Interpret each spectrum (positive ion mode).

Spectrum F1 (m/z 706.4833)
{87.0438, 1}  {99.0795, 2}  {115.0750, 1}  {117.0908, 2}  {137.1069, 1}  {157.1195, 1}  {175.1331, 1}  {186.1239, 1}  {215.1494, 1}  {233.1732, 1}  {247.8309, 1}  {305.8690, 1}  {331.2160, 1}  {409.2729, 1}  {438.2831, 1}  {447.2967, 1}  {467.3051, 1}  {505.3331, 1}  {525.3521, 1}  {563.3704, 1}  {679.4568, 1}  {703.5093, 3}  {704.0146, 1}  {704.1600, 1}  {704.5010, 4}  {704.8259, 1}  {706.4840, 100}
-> Low-mass fragments fit 137.1069 C8H13N2+, 117.0908 C6H13O2+, 115.0750 C6H11O2+, 87.0438 C4H7O2+. Formula: undetermined. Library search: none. Retention 600 s.

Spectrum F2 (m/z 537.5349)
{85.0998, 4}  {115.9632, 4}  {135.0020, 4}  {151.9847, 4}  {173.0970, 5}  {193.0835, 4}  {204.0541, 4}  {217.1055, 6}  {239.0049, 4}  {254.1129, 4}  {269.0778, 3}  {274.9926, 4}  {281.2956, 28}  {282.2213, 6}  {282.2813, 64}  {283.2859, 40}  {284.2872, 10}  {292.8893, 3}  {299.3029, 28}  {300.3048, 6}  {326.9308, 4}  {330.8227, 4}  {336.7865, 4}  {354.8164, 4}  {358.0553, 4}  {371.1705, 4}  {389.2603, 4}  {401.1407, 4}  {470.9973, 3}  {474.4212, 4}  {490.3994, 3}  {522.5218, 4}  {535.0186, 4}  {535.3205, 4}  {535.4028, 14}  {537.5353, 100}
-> Ion formula probably C34H69N2O2+. Retention 622 s.

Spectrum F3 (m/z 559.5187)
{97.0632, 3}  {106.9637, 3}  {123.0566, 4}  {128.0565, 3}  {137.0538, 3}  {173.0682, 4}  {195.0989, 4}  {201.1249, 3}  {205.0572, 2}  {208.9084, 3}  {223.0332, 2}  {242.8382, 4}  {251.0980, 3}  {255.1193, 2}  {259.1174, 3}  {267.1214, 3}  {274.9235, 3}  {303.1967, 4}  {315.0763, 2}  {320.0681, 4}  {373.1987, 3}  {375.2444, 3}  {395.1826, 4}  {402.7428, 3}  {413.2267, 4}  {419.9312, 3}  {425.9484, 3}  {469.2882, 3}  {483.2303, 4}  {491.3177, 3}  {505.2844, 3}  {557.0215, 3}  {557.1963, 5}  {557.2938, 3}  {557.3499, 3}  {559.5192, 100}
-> Ion formula probably C34H68N2NaO2+. Another ion of the same compound would help confirm this. Retention 619 s.

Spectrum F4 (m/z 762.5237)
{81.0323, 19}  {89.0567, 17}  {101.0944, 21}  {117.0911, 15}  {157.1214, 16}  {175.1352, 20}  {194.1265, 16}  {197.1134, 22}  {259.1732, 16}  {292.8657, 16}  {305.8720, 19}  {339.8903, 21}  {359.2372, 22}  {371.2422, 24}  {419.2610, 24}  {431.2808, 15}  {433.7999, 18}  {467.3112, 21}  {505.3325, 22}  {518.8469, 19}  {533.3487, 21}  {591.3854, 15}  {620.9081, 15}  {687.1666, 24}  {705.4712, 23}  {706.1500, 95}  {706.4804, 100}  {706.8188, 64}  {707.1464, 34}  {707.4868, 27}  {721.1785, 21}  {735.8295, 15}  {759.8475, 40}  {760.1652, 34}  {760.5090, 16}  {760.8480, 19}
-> Ion formula probably C40H77NO10P+. This scan alone may not settle the call. Much of the strong signal is not assigned to this ion. Retention 598 s.

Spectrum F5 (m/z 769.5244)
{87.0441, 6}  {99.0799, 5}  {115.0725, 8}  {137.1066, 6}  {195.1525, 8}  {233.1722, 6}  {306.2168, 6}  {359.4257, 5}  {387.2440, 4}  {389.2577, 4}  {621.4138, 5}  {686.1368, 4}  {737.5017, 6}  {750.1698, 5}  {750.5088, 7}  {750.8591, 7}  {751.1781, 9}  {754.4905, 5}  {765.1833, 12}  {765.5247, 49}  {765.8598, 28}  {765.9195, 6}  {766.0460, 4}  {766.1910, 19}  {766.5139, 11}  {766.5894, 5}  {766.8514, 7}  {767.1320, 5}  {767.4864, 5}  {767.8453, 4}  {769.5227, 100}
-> Low-mass fragments fit 137.1066 C8H13N2+, 87.0441 C4H7O2+. Formula: undetermined. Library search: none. Retention 593 s.

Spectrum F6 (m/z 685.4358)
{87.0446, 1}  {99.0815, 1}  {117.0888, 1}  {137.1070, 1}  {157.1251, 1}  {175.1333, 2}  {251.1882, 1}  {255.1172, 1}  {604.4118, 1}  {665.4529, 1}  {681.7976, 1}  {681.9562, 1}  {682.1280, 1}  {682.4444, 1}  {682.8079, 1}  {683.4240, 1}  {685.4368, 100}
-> Ion formula C42H63NaO4P+; adduct and structure open. Another ion of the same compound would help confirm this. Retention 604 s.

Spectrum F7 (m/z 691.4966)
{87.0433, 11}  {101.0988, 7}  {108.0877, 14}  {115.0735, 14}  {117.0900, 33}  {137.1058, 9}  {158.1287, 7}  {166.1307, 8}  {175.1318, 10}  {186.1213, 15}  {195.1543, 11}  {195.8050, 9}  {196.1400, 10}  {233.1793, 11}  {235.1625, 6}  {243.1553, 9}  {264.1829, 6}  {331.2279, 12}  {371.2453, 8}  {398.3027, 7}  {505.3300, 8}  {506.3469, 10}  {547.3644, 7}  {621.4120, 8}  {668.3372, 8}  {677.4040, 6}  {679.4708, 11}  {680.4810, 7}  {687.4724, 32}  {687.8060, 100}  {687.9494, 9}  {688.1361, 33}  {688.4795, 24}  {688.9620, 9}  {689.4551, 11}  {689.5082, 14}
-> Low-mass fragments fit 158.1287 C7H16N3O+, 87.0433 C4H7O2+. Formula: undetermined. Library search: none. Retention 598 s.

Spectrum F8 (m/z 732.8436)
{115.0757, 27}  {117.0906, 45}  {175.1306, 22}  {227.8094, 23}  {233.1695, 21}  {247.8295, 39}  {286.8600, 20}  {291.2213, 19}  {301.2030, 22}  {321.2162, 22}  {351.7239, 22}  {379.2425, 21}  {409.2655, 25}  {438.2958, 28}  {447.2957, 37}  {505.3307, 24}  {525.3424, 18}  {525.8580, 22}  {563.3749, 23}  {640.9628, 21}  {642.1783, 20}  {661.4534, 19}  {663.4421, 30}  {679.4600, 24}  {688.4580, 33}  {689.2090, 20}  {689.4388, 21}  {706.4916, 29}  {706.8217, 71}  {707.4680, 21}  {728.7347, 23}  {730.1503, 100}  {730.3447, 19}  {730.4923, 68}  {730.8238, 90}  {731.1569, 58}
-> Low-mass fragments fit 117.0906 C6H13O2+, 115.0757 C6H11O2+. Formula: undetermined. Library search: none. Retention 602 s.

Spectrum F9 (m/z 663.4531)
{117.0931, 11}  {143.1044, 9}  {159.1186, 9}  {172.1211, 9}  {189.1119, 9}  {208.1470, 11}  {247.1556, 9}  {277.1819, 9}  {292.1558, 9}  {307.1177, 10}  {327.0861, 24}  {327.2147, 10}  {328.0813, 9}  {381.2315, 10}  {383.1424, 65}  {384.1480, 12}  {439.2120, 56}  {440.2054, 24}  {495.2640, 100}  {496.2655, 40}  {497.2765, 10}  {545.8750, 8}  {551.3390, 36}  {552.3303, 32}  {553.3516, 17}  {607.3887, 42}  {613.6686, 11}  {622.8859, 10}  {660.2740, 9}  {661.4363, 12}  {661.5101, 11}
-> Mass differences fit C4H8 to 607.3887. Formula: undetermined. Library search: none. Retention 601 s.
